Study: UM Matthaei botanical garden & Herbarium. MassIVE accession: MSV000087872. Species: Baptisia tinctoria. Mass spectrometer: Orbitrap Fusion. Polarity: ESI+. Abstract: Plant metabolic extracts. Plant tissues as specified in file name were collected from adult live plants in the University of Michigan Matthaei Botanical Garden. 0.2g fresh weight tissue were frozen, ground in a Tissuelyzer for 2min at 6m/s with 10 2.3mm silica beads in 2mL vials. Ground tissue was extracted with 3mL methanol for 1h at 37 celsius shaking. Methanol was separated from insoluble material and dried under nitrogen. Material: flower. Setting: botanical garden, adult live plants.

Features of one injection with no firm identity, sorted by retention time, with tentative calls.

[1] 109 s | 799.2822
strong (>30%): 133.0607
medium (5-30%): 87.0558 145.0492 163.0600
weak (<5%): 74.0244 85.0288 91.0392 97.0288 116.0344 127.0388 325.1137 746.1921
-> Fragments with one fitting formula: 163.0600 C6H11O5+, 87.0558 C3H7N2O+.

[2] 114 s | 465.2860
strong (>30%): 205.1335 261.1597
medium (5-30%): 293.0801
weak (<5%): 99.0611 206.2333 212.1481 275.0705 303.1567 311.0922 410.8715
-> Tentative composition C27H37N4O3+. Estimated probability 0.74.
Assigned peaks: 293.0801 C16H11N3O3+•; 261.1597 C15H21N2O2+; 205.1335 C12H17N2O+

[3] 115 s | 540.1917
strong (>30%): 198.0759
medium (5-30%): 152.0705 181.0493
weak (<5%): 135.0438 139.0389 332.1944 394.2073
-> Tentative composition C21H34NO15+. A better scan would help confirm this. Estimated probability 0.90.
Assigned peaks: 198.0759 C9H12NO4+; 181.0493 C9H9O4+; 152.0705 C8H10NO2+

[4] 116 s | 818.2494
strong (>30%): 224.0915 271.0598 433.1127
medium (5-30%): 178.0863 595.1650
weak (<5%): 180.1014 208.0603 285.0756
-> Tentative composition C38H44NO19+. Estimated probability 0.51.
Assigned peaks: 595.1650 C27H31O15+; 433.1127 C21H21O10+; 271.0598 C15H11O5+; 224.0915 C11H14NO4+; 208.0603 C10H10NO4+; 178.0863 C10H12NO2+

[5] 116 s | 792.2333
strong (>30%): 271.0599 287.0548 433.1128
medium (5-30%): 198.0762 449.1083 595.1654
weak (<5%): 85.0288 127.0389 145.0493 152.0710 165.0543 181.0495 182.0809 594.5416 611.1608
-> Tentative composition C36H42NO19+. Estimated probability 0.79.
Assigned peaks: 595.1654 C27H31O15+; 449.1083 C21H21O11+; 433.1128 C21H21O10+; 287.0548 C15H11O6+; 271.0599 C15H11O5+; 198.0762 C9H12NO4+; 85.0288 C4H5O2+

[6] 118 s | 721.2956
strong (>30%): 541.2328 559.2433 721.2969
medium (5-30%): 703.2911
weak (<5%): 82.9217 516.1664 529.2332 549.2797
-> Tentative composition C38H45N2O12+. Estimated probability 0.82.
Assigned peaks: 721.2969 precursor; 559.2433 C32H35N2O7+; 541.2328 C32H33N2O6+; 529.2332 C31H33N2O6+; 516.1664 C29H26NO8+

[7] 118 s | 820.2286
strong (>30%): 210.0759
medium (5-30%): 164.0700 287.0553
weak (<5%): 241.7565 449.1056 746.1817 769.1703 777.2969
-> Tentative composition C37H42NO20+. Estimated probability 0.54.
Assigned peaks: 287.0553 C15H11O6+; 210.0759 C10H12NO4+; 164.0700 C9H10NO2+

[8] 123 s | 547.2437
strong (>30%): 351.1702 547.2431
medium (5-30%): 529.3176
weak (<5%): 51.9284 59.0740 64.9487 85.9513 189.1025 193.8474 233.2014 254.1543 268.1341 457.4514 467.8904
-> Tentative composition C31H35N2O7+. Estimated probability 0.53.
Assigned peaks: 547.2431 precursor; 351.1702 C21H23N2O3+

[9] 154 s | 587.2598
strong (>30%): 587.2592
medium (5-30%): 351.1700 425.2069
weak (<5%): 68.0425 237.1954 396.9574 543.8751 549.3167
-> Neutral losses: C6H10O5 to 425.2069. Ranked ion formulas (unconfirmed): C30H39N2O10+ 0.16.

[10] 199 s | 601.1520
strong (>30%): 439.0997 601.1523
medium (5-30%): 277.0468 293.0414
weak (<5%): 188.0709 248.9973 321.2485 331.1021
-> Tentatively CC1OC(Oc2ccc(-c3cc(=O)c4c(O)cc(OC5OC(CO)C(O)C(O)C5O)cc4o3)cc2)C(O)C(O)C1O or a related isomer (C27H30O14, [M+Na]+). Estimated probability 0.60.
Assigned peaks: 601.1523 precursor; 439.0997 C21H20NaO9+; 293.0414 C15H10NaO5+; 277.0468 C15H10NaO4+

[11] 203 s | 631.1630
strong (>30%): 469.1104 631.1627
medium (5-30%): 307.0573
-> Likely formula C28H32O15 ([M+Na]+, ion C28H32NaO15+). Estimated probability 0.71.
Assigned peaks: 631.1627 precursor; 469.1104 C22H22NaO10+; 307.0573 C16H12NaO5+

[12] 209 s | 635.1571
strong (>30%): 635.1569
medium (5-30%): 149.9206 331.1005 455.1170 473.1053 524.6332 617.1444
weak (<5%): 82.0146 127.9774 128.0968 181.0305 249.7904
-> Composition C27H32NaO16+; not identified further.

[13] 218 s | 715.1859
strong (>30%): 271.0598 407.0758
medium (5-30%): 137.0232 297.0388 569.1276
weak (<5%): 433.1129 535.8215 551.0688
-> Likely formula C34H34O17 ([M+H]+, ion C34H35O17+). Estimated probability 0.78.
Assigned peaks: 569.1276 C28H25O13+; 407.0758 C22H15O8+; 297.0388 C16H9O6+; 271.0598 C15H11O5+; 137.0232 C7H5O3+

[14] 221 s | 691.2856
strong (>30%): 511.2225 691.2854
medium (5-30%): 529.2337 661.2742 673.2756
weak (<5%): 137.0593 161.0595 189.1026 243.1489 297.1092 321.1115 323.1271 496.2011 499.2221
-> Neutral losses: H2O to 673.2756, CH2O to 661.2742, C6H10O5 to 529.2337, C6H12O6 to 511.2225. Ranked ion formulas (unconfirmed): C37H43N2O11+ 0.68. Top candidate: [M+H]+ of C37H42N2O11. Assuming C37H43N2O11+: main product ions: 673.2756 C37H41N2O10+, 661.2742 C36H41N2O10+, 529.2337 C31H33N2O6+, 511.2225 C31H31N2O5+, 499.2221 C30H31N2O5+.

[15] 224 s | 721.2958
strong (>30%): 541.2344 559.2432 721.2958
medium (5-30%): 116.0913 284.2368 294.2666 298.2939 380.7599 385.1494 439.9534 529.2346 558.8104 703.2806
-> Tentative composition C38H45N2O12+. Estimated probability 0.82.
Assigned peaks: 721.2958 precursor; 559.2432 C32H35N2O7+; 541.2344 C32H33N2O6+; 529.2346 C31H33N2O6+; 385.1494 C18H25O9+; 284.2368 C20H30N+

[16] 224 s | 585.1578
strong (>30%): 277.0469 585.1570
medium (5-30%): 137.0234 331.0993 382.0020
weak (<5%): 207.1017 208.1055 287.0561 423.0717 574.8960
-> Tentative composition C27H30NaO13+. Estimated probability 0.89.
Ranked candidates for C27H30O13 [M+Na]+: 0.20 CC1OC(OCC2OC(Oc3ccc(-c4coc5cc(O)ccc5c4=O)cc3)C(O)C(O)C2O)C(O)C(O)C1O; 0.10 CC1OC(OCC2OC(Oc3ccc4c(=O)c(-c5ccc(O)cc5)coc4c3)C(O)C(O)C2O)C(O)C(O)C1O; 0.08 CC1OC(OC2C(Oc3cc(O)c4c(=O)cc(-c5ccccc5)oc4c3)OC(CO)C(O)C2O)C(O)C(O)C1O; 0.62 something else
Assigned peaks: 585.1570 precursor; 331.0993 C12H20NaO9+; 277.0469 C15H10NaO4+; 207.1017 C12H15O3+; 137.0234 C7H5O3+

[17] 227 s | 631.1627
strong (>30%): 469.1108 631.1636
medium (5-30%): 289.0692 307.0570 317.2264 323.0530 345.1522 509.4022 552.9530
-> Likely formula C28H32O15 ([M+Na]+, ion C28H32NaO15+). Estimated probability 0.81.
Ranked candidates for C28H32O15 [M+Na]+: 0.16 COc1ccc(-c2coc3c(OC4OC(CO)C(O)C(O)C4O)c(OC4OC(CO)C(O)C(O)C4O)ccc3c2=O)cc1; 0.04 COc1cc(-c2coc3cc(OC4OC(CO)C(O)C(O)C4O)ccc3c2=O)ccc1OC1OC(CO)C(O)C(O)C1O; 0.80 something else
Assigned peaks: 631.1636 precursor; 469.1108 C22H22NaO10+; 323.0530 C16H12NaO6+; 307.0570 C16H12NaO5+; 289.0692 C13H14NaO6+

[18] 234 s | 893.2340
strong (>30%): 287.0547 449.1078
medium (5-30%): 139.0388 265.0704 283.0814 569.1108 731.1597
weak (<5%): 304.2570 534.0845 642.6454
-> Likely formula C40H44O23 ([M+H]+, ion C40H45O23+). Class: Flavonoids. Estimated probability 0.82.
Assigned peaks: 731.1597 C37H31O16+; 449.1078 C21H21O11+; 287.0547 C15H11O6+; 283.0814 C13H15O7+; 265.0704 C13H13O6+; 139.0388 C7H7O3+

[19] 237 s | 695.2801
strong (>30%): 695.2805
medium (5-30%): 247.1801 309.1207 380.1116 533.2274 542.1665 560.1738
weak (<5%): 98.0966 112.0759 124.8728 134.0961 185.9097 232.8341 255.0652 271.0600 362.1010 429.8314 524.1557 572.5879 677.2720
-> Neutral losses: C6H10O5 to 533.2274. Fragments with one fitting formula: 134.0961 C9H12N+, 112.0759 C6H10NO+, 98.0966 C6H12N+.
